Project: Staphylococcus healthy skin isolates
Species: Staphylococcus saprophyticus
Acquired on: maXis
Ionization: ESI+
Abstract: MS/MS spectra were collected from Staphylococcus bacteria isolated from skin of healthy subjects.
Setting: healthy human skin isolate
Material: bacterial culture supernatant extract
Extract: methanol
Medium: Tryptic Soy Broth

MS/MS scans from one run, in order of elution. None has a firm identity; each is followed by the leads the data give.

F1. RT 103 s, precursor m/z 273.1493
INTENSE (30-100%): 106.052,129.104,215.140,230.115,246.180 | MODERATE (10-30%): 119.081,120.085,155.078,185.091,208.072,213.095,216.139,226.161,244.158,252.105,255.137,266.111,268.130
Neutral losses: H2O to 255.137. No confident formula. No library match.

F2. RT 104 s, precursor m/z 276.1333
INTENSE (30-100%): 231.109,259.106 [C14H15N2O3+ (loss of NH3)] | MODERATE (10-30%): 120.080 [C8H10N+ (loss of C6H8N2O3)],186.093 [C12H12NO+ (loss of C2H6N2O2)],232.115,245.088,260.108,276.131 [precursor] | FAINT (0-10%): 110.069,136.076,169.087,187.111 [C13H15O+ (loss of CH3N3O2)],188.071 [C11H10NO2+ (loss of C3H8N2O)],212.089,229.161,236.123,259.048,261.114
The ion is C14H18N3O3+. Class: Carboxylic acids and derivatives. A better scan would help confirm this. Estimated probability 0.98.
Ranked candidates for C14H17N3O3 [M+H]+: Cyclo(S-Phe-S-Gln), NC(=O)CCC1NC(=O)C(Cc2ccccc2)NC1=O: 30%; something else: 70%

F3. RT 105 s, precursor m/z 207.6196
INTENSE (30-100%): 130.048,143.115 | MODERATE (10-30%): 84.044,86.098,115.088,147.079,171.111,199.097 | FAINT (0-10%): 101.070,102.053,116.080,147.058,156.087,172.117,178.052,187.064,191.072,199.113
No confident formula. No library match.

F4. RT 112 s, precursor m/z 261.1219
INTENSE (30-100%): 261.122 [precursor] | MODERATE (10-30%): 136.076 [C8H10NO+ (loss of C6H7NO2)] | FAINT (0-10%): 86.095 [C5H12N+ (loss of C9H5NO3)],98.055,107.049 [C7H7O+ (loss of C7H10N2O2)],110.070,137.078,147.045 [C9H7O2+ (loss of C5H10N2O)],154.080,155.080 [C7H11N2O2+ (loss of C7H6O)],156.077,157.133,171.113,185.127,197.129,226.154,233.126 [C13H17N2O2+ (loss of CO)],244.161
[M+H]+ of C14H16N2O3; a weak lead is cyclo(tyrosyl-prolyl), O=C1NC(Cc2ccc(O)cc2)C(=O)N2CCCC12 or something close to it. Estimated probability 0.51.
Ranked candidates for C14H16N2O3 [M+H]+: cyclo(tyrosyl-prolyl), O=C1NC(Cc2ccc(O)cc2)C(=O)N2CCCC12: 51%; O=C1NC(C2CC2)C(=O)NC1Cc1ccc(O)cc1: 4%; something else: 45%

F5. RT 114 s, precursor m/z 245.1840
INTENSE (30-100%): 245.185 [precursor] | MODERATE (10-30%): 86.097 [C5H12N+ (loss of C7H13NO3)] | FAINT (0-10%): 110.069,129.077,129.101 [C6H13N2O+ (loss of C6H12O2)],130.035,130.054,130.085 [C6H12NO2+ (loss of C6H13NO)],147.113 [C6H15N2O2+ (loss of C6H10O)],155.118 [C8H15N2O+ (loss of C4H10O2)],156.129,180.090,201.123 [C9H17N2O3+ (loss of C3H8)],202.129,228.100,229.121,231.120,234.136
Likely formula C12H24N2O3 ([M+H]+, ion C12H25N2O3+). Estimated probability 0.81.
Ranked candidates for C12H24N2O3 [M+H]+: Leucylleucine, CC(C)CC(N)C(=O)NC(CC(C)C)C(=O)O: 10%; H-Leu-Ile-OH, CCC(C)C(NC(=O)C(N)CC(C)C)C(=O)O: 4%; something else: 86%

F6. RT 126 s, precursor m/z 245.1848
INTENSE (30-100%): 245.184 [precursor] | MODERATE (10-30%): 86.096 [C5H12N+ (loss of C7H13NO3)] | FAINT (0-10%): 112.083,120.079 [C8H10N+ (loss of C4H15NO3)],121.088,124.860,130.050 [C5H8NO3+ (loss of C7H17N)],132.104,143.123,180.100,198.139,199.136,199.179 [C11H23N2O+ (loss of CH2O2)],201.123 [C9H17N2O3+ (loss of C3H8)],217.131,226.122,227.116,229.097
Likely formula C12H24N2O3 ([M+H]+, ion C12H25N2O3+). Estimated probability 0.90.
Ranked candidates for C12H24N2O3 [M+H]+: Leucylleucine, CC(C)CC(N)C(=O)NC(CC(C)C)C(=O)O: 11%; H-Leu-Ile-OH, CCC(C)C(NC(=O)C(N)CC(C)C)C(=O)O: 8%; 2-(2-aminohexanoylamino)-4-methylpentanoic acid, CCCCC(N)C(=O)NC(CC(C)C)C(=O)O: 4%; something else: 77%

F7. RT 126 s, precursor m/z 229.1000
INTENSE (30-100%): 181.096 [C9H13N2O2+ (loss of CH4S)],229.098 [precursor] | MODERATE (10-30%): 125.070 [C6H9N2O+ (loss of C4H8OS)] | FAINT (0-10%): 153.103 [C8H13N2O+ (loss of C2H4OS)],182.097,212.036
[M+H]+ of C10H16N2O2S; a weak lead is cyclo(methionylpropyl), CSCCC1NC(=O)C2CCCN2C1=O or something close to it. Estimated probability 0.59.
Ranked candidates for C10H16N2O2S [M+H]+: cyclo(methionylpropyl), CSCCC1NC(=O)C2CCCN2C1=O: 59%; something else: 41%

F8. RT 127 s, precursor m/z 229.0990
INTENSE (30-100%): 181.096 [C9H13N2O2+ (loss of CH4S)],229.099 [precursor] | MODERATE (10-30%): 182.100 | FAINT (0-10%): 125.071 [C6H9N2O+ (loss of C4H8OS)],153.099
[M+H]+ of C10H16N2O2S; a weak lead is cyclo(methionylpropyl), CSCCC1NC(=O)C2CCCN2C1=O or something close to it. Estimated probability 0.59.
Ranked candidates for C10H16N2O2S [M+H]+: cyclo(methionylpropyl), CSCCC1NC(=O)C2CCCN2C1=O: 59%; something else: 41%

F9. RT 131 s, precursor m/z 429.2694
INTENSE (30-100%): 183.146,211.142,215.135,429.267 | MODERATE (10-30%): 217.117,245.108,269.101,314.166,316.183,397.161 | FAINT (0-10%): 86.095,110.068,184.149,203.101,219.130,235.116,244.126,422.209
The ion is C20H37N4O6+. A better scan would help confirm this.

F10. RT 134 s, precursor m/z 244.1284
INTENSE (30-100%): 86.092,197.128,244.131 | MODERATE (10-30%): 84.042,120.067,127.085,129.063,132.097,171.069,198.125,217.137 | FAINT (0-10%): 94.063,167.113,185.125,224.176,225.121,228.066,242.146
Tentative composition C10H18N3O4+.

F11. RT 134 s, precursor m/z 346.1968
INTENSE (30-100%): 187.107 [C8H15N2O3+ (loss of C7H13NO3)],201.123 [C9H17N2O3+ (loss of C6H11NO3)],215.101 [C9H15N2O4+ (loss of C6H13NO2)],229.121,346.194 | MODERATE (10-30%): 86.097 [C5H12N+],116.070 [C5H10NO2+],171.113 [C8H15N2O2+ (loss of C7H13NO4)],175.109 [C7H15N2O3+ (loss of C8H13NO3)],200.141,212.103 [C9H14N3O3+ (loss of C6H14O3)],247.131 [C10H19N2O5+ (loss of C5H9NO)] | FAINT (0-10%): 129.101 [C6H13N2O+],143.118 [C7H15N2O+],184.113 [C13H14N+ (loss of C2H14N2O6)],197.108 [C13H13N2+ (loss of C2H15NO6)],230.129 [C13H16N3O+ (loss of C2H12O5)],269.151 [C13H21N2O4+ (loss of C2H7NO2)]
Likely formula C15H27N3O6 ([M+H]+, ion C15H28N3O6+). A better scan would help confirm this. Estimated probability 0.87.
Ranked candidates for C15H27N3O6 [M+H]+: Val-Asp-Leu, CC(C)CC(NC(=O)C(CC(=O)O)NC(=O)C(N)C(C)C)C(=O)O: 7%; Val-Asp-Ile, CCC(C)C(NC(=O)C(CC(=O)O)NC(=O)C(N)C(C)C)C(=O)O: 6%; something else: 87%

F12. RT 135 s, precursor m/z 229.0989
INTENSE (30-100%): 181.096 [C9H13N2O2+ (loss of CH4S)],229.099 [precursor] | MODERATE (10-30%): 182.100
Likely formula C10H16N2O2S ([M+H]+, ion C10H17N2O2S+). A better scan would help confirm this. Estimated probability 0.92.
Ranked candidates for C10H16N2O2S [M+H]+: cyclo(methionylpropyl), CSCCC1NC(=O)C2CCCN2C1=O: 26%; something else: 74%

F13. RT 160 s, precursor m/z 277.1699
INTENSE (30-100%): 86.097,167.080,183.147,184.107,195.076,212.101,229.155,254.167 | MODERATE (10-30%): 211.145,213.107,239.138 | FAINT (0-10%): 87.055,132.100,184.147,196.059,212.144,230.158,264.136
Small ions: 87.055 C3H7N2O+, 86.097 C5H12N+. Possible markers: 86.097 (leucine or isoleucine immonium). No confident formula. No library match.

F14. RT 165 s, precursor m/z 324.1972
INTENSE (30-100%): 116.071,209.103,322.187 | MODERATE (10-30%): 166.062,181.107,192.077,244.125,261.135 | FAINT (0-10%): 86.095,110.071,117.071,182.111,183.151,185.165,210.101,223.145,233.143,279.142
Small ions: 116.071 C5H10NO2+, 86.095 C5H12N+. Tentative formulas, best first: C14H30NO7+ 0.10. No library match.

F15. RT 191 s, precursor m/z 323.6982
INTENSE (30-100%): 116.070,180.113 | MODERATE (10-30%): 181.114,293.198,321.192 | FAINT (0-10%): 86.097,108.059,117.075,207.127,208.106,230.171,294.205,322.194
Small ions: 116.070 C5H10NO2+, 86.097 C5H12N+. No confident formula. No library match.

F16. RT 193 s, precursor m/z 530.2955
INTENSE (30-100%): 229.153 [C11H21N2O3+],530.297 [precursor] | MODERATE (10-30%): 155.081 [C7H11N2O2+],186.122 [C8H16N3O2+],214.117 [C9H16N3O3+],219.130,230.156,284.123 [C12H18N3O5+] | FAINT (0-10%): 127.086 [C6H11N2O+],132.100,183.150,215.136,245.129,274.158,302.149,376.220,399.192,512.284
[M+H]+ of C27H39N5O6; a weak lead is CCC(C)C(NC(=O)C1CCCN1C(=O)C(Cc1ccccc1)NC(=O)C1CCCN1C(=O)CN)C(=O)O or something close to it. Class: Polypeptides. Estimated probability 0.51.
Ranked candidates for C27H39N5O6 [M+H]+: CCC(C)C(NC(=O)C1CCCN1C(=O)C(Cc1ccccc1)NC(=O)C1CCCN1C(=O)CN)C(=O)O: 29%; CC(C)CC(NC(=O)C1CCCN1C(=O)C(Cc1ccccc1)NC(=O)C1CCCN1C(=O)CN)C(=O)O: 17%; something else: 54%

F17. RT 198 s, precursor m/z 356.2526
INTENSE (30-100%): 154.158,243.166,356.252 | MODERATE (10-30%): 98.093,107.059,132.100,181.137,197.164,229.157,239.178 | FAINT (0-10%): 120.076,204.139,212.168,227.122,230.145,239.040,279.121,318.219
The ion is C18H34N3O4+. A better scan would help confirm this.

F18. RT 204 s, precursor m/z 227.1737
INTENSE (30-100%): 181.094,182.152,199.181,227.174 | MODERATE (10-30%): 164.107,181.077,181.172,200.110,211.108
The ion is C12H23N2O2+. A better scan would help confirm this.

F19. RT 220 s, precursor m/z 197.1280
INTENSE (30-100%): 197.129 [precursor] | MODERATE (10-30%): 98.061 [C5H8NO+ (loss of C5H9NO)] | FAINT (0-10%): 91.054 [C7H7+ (loss of C3H10N2O2)],124.113 [C8H14N+ (loss of C2H3NO2)]
Likely formula C10H16N2O2 ([M+H]+, ion C10H17N2O2+). Estimated probability 0.88.
Ranked candidates for C10H16N2O2 [M+H]+: Akodionine, CC(C)C1NC(=O)N2C(=O)CCCC12: 12%; something else: 88%

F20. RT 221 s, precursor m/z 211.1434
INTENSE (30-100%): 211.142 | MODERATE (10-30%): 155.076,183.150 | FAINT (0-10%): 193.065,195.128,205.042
Likely formula C11H18N2O2 ([M+H]+, ion C11H19N2O2+).

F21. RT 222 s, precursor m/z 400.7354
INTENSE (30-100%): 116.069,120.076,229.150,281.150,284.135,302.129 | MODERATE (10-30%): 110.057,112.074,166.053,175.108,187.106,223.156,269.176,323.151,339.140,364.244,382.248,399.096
Small ions: 116.069 C5H10NO2+. No confident formula. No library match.

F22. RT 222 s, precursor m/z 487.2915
INTENSE (30-100%): 215.138 [C10H19N2O3+],487.291 [precursor] | MODERATE (10-30%): 188.143 [C13H18N+],229.138,229.152 [C11H21N2O3+],245.166 [C15H21N2O+],273.159 [C16H21N2O2+],374.206 [C20H28N3O4+ (loss of C6H11NO)] | FAINT (0-10%): 116.073,189.146,216.137 [C14H18NO+],226.116 [C10H16N3O3+],257.127 [C15H17N2O2+],272.159 [C12H22N3O4+],274.157 [C15H20N3O2+],370.216,375.209,469.282 [C26H37N4O4+ (loss of H2O)]
Tentative composition C26H39N4O5+. Estimated probability 0.75.

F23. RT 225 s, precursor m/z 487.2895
INTENSE (30-100%): 215.138 [C10H19N2O3+],487.287 [precursor] | MODERATE (10-30%): 188.141,216.140,229.128 [C9H17N4O3+],245.163,273.158,374.205 [C20H28N3O4+ (loss of C6H11NO)] | FAINT (0-10%): 116.070 [C5H10NO2+],130.070,183.152,229.152,230.136 [C11H20NO4+],246.161 [C14H20N3O+],257.131,326.208,370.187,375.206
Likely formula C26H38N4O5 ([M+H]+, ion C26H39N4O5+). Estimated probability 0.74.

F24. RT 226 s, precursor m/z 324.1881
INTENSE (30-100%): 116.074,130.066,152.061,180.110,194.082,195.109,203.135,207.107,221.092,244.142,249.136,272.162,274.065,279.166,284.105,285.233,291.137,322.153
Tentative composition C16H26N3O4+. A better scan would help confirm this.

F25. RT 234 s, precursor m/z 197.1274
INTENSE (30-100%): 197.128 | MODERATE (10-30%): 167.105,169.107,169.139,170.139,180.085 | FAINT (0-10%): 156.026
Tentative composition C10H17N2O2+. A better scan would help confirm this.
